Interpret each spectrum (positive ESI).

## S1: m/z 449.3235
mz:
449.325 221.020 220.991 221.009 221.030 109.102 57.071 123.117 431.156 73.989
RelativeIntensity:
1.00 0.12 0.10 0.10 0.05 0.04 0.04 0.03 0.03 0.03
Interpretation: Tentative composition C25H46NaO5+. This ion alone may not settle the call. Retention 706 s.

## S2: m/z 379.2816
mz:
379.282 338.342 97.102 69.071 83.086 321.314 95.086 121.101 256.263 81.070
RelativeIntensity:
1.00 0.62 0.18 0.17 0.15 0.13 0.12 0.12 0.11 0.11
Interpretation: C21H40NaO4+; most likely C21H40O4 as [M+Na]+. No structure assigned. This ion alone may not settle the call. Retention 710 s.

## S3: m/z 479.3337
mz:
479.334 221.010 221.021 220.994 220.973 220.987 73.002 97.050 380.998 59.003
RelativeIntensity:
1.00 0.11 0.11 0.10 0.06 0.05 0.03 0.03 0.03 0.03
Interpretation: Tentative composition C26H48NaO6+. This ion alone may not settle the call. Retention 715 s.

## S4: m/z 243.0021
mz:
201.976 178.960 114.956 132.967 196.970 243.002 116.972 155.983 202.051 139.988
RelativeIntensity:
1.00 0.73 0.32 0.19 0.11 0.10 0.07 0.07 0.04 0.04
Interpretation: Reads as inorganic or metal-containing ion. Retention 721 s.

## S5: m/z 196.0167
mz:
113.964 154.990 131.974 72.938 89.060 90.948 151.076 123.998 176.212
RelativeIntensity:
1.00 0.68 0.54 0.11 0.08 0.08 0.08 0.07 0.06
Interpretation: Reads as inorganic or metal-containing ion. Retention 722 s.

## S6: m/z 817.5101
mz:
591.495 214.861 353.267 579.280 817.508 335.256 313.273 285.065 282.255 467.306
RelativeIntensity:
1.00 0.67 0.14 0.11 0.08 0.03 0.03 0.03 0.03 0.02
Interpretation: A weak lead: SQDG 32:0, C41H78O12S, [M+Na]+. Retention 726 s.

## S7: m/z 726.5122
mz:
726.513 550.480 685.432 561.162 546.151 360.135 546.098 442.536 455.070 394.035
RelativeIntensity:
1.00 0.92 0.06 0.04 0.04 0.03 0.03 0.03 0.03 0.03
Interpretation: Tentative composition C38H73NNaO10+. This scan alone may not settle the call. Retention 727 s.

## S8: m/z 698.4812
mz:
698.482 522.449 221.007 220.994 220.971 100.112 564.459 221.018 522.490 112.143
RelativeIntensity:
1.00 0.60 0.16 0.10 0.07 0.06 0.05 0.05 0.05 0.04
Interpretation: Neutral losses: C6H8O6 to 522.449. C36H69NNaO10+; most likely C36H69NO10 as [M+Na]+. No structure assigned. This ion alone may not settle the call. Retention 727 s.

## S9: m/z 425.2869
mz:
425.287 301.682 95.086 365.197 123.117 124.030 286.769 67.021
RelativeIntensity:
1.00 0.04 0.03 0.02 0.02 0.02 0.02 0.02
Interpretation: Tentative composition C22H42NaO6+. Retention 737 s.

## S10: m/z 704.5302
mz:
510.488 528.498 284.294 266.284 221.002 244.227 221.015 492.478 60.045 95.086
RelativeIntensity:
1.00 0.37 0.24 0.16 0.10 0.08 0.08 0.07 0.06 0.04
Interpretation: Neutral losses: C6H8O6 to 528.498. [M+H]+ of C38H73NO10; a weak lead is Alpha-Galactouronosylceramide II, CCCCCCCCCCCCCCCC(O)C(COC1OC(C(=O)O)C(O)C(O)C1O)NC(=O)C(O)CCCCCCCCCCCC or something close to it. Likely class: Sphingolipids. Retention 747 s.
Ranked candidates for C38H73NO10 [M+H]+: Alpha-Galactouronosylceramide II, CCCCCCCCCCCCCCCC(O)C(COC1OC(C(=O)O)C(O)C(O)C1O)NC(=O)C(O)CCCCCCCCCCCC, p=0.68; none of these, p=0.32

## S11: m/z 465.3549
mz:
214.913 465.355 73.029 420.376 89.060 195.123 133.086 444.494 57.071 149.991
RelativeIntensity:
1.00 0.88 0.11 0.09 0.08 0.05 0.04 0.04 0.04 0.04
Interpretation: By mass alone: 89.060 C4H9O2+, 73.029 C3H5O2+. Formula: undetermined. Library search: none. Retention 747 s.

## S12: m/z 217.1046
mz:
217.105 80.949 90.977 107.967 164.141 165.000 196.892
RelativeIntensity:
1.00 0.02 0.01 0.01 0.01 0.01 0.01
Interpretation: Reads as inorganic or metal-containing ion. Retention 767 s.

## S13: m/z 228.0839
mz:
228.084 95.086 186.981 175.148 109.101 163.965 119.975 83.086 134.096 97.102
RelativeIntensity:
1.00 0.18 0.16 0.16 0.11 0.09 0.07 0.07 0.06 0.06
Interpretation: Formula: undetermined. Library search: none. Retention 769 s.

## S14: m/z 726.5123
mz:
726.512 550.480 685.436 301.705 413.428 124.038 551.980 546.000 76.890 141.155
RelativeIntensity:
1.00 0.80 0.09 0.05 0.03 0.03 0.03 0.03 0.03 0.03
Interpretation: Neutral losses: C6H8O6 to 550.480. C38H73NNaO10+; most likely C38H73NO10 as [M+Na]+. No structure assigned. This scan alone may not settle the call. Retention 770 s.
Ranked candidates for C38H73NO10 [M+Na]+: Alpha-Galactouronosylceramide II, CCCCCCCCCCCCCCCC(O)C(COC1OC(C(=O)O)C(O)C(O)C1O)NC(=O)C(O)CCCCCCCCCCCC, p=0.28; CCCCCCCCCCCCCCC(O)C(O)C(COC1OC(C(=O)O)C(O)C(O)C1O)NC(=O)CCCCCCCCCCCCC (in silico), p=0.05; none of these, p=0.67

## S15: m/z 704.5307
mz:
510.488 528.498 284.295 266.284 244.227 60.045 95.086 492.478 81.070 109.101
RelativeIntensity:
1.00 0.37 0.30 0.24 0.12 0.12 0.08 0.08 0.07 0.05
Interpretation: [M+H]+ of C38H73NO10; a weak lead is Alpha-Galactouronosylceramide II, CCCCCCCCCCCCCCCC(O)C(COC1OC(C(=O)O)C(O)C(O)C1O)NC(=O)C(O)CCCCCCCCCCCC or something close to it. Likely class: Sphingolipids. Retention 778 s.
Ranked candidates for C38H73NO10 [M+H]+: Alpha-Galactouronosylceramide II, CCCCCCCCCCCCCCCC(O)C(COC1OC(C(=O)O)C(O)C(O)C1O)NC(=O)C(O)CCCCCCCCCCCC, p=0.68; none of these, p=0.32

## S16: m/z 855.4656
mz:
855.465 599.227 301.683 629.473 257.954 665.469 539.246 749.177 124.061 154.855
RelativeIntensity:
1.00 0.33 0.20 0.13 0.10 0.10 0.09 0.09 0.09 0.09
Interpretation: Tentative composition C41H77KNaO12S+. This ion alone may not settle the call. Retention 778 s.

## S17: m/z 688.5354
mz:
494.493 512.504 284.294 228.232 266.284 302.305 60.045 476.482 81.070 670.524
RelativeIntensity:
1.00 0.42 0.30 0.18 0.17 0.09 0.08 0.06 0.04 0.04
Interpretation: Neutral losses: C6H8O6 to 512.504. [M+H]+ of C38H73NO9; a weak lead is alpha-glucuronyl ceramide, CCCCCCCCCCCCCCCC(O)C(COC1OC(C(=O)O)C(O)C(O)C1O)NC(=O)CCCCCCCCCCCCC or something close to it. Likely class: Sphingolipids. Retention 801 s.
Ranked candidates for C38H73NO9 [M+H]+: alpha-glucuronyl ceramide, CCCCCCCCCCCCCCCC(O)C(COC1OC(C(=O)O)C(O)C(O)C1O)NC(=O)CCCCCCCCCCCCC, p=0.59; none of these, p=0.41

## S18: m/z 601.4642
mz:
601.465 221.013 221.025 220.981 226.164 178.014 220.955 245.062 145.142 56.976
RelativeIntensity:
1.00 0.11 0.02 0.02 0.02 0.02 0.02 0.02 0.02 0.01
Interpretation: The ion is C32H66NaO8+. This ion alone may not settle the call. Retention 801 s.

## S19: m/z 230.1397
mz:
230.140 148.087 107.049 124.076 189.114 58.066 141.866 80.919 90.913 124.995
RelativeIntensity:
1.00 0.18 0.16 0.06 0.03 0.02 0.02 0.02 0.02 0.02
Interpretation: Tentative composition C12H16N5+. This spectrum alone may not be enough to confirm it. Retention 817 s.
Ranked candidates for C12H15N5 [M+H]+: Cc1cc(Nc2nc(C)cc(C)n2)nc(C)n1 (in silico), p=0.04; Cc1cc(C)nc(Nc2nc(C)cc(C)n2)n1, p=0.04; Cc1cc(Nc2cc(C)nc(C)n2)nc(C)n1, p=0.03; none of these, p=0.89

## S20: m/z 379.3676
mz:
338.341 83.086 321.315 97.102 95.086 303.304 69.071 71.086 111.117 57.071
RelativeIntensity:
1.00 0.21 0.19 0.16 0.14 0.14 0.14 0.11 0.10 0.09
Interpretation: A weak lead: FA 22:1 amide, C22H43NO, [M+CH3CN+H]+. This ion alone may not settle the call. Retention 823 s.

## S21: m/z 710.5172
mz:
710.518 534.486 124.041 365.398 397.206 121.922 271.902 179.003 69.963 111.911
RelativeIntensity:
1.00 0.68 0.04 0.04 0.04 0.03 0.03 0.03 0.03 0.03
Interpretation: Neutral losses: C6H8O6 to 534.486. [M+Na]+ of C38H73NO9; probably alpha-glucuronyl ceramide, CCCCCCCCCCCCCCCC(O)C(COC1OC(C(=O)O)C(O)C(O)C1O)NC(=O)CCCCCCCCCCCCC or a near isomer. Likely class: Sphingolipids. This ion alone may not settle the call. Retention 825 s.

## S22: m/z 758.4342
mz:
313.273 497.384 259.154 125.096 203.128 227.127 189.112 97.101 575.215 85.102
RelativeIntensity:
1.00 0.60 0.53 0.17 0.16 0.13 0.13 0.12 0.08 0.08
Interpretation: By mass alone: 125.096 C8H13O+, 97.101 C7H13+, 85.102 C6H13+. Formula: undetermined. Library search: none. Retention 846 s.

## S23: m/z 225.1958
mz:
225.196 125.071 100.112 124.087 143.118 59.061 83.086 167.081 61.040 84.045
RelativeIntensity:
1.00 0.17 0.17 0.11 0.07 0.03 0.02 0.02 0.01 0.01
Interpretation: [M+H]+ of C13H24N2O, probably Dicyclohexylurea, O=C(NC1CCCCC1)NC1CCCCC1. Likely class: Organic carbonic acids and derivatives. Retention 851 s.
Ranked candidates for C13H24N2O [M+H]+: Dicyclohexylurea, O=C(NC1CCCCC1)NC1CCCCC1, p=0.85; none of these, p=0.15

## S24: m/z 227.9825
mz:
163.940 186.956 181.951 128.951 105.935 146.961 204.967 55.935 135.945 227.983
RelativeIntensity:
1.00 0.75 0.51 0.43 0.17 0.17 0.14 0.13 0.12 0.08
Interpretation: Reads as inorganic or metal-containing ion. Retention 854 s.

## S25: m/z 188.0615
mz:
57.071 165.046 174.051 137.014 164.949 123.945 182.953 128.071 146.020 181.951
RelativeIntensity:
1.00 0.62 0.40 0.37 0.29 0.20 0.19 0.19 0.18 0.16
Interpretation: By mass alone: 128.071 C6H10NO2+. Formula: undetermined. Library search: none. Retention 875 s.

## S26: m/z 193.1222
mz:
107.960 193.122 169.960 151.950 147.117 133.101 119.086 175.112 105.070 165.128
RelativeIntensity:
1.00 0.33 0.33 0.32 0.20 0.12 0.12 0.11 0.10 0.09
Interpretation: Neutral losses: H2O to 175.112, CH2O2 to 147.117, C2H4O2 to 133.101. The ion is C12H17O2+. Some main peaks are unassigned, so the spectrum may be mixed. Retention 880 s.

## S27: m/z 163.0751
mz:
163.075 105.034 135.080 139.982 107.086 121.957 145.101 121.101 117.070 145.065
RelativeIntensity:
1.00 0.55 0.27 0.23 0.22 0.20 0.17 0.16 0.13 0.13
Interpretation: Neutral losses: H2O to 145.065, CO to 135.080, CH2O2 to 117.070. C10H11O2+; most likely C10H10O2 as [M+H]+. No structure assigned. Retention 885 s.

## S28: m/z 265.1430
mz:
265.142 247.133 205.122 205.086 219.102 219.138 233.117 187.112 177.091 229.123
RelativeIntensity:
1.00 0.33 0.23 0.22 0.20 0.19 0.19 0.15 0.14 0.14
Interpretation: Neutral losses: H2O to 247.133, CH2O2 to 219.138, C2H6O to 219.102, C2H4O2 to 205.122. Formula: undetermined. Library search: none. Retention 886 s.

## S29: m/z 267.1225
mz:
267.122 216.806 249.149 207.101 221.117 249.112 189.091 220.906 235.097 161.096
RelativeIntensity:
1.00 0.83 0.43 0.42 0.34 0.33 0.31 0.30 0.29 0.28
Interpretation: Neutral losses: H2O to 249.112, CH4O to 235.097, CH2O2 to 221.117, C2H4O2 to 207.101. By mass alone: 161.096 C11H13O+. Formula: undetermined. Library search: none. Retention 892 s.

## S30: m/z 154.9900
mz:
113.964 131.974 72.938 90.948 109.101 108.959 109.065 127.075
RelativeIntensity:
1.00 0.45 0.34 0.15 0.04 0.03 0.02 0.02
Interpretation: Reads as inorganic or metal-containing ion. Retention 897 s.

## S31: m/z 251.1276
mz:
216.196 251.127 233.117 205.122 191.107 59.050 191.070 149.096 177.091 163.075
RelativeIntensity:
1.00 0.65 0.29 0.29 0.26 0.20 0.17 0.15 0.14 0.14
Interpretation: Neutral losses: H2O to 233.117, CH2O2 to 205.122, C2H4O2 to 191.107. By mass alone: 149.096 C10H13O+. Formula: undetermined. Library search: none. Retention 907 s.

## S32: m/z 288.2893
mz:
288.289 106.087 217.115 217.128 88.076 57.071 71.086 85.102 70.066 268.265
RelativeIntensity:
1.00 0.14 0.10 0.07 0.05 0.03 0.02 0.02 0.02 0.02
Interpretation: The ion is C17H38NO2+. Retention 908 s.
Ranked candidates for C17H34O2 [M+NH4]+: Methyl hexadecanoate, CCCCCCCCCCCCCCCC(=O)OC, p=0.30; FA 17:0, CCCCCCCCCCCCCCCCC(=O)O, p=0.12; none of these, p=0.58

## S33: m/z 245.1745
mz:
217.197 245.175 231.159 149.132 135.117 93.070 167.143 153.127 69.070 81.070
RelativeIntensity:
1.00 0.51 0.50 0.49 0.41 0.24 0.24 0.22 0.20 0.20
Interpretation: C13H25O4+; most likely C13H24O4 as [M+H]+. No structure assigned. Retention 908 s.
Ranked candidates for C13H24O4 [M+H]+: Brassylic acid, O=C(O)CCCCCCCCCCCC(=O)O, p=0.20; 12-methoxy-12-oxododecanoic acid, COC(=O)CCCCCCCCCCC(=O)O, p=0.16; none of these, p=0.64

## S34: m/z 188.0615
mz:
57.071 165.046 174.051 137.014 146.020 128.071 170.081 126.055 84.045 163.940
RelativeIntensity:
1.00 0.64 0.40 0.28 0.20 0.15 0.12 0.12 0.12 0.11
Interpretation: By mass alone: 128.071 C6H10NO2+, 126.055 C6H8NO2+. Formula: undetermined. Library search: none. Retention 930 s.

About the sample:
Species named by the depositors: Synechococcus and Environmental
Instrument: Q-Exactive HF
Preparation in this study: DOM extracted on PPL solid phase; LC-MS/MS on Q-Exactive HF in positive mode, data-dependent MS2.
Sample: method: Q-Exactive HF, positive mode, MS2
Data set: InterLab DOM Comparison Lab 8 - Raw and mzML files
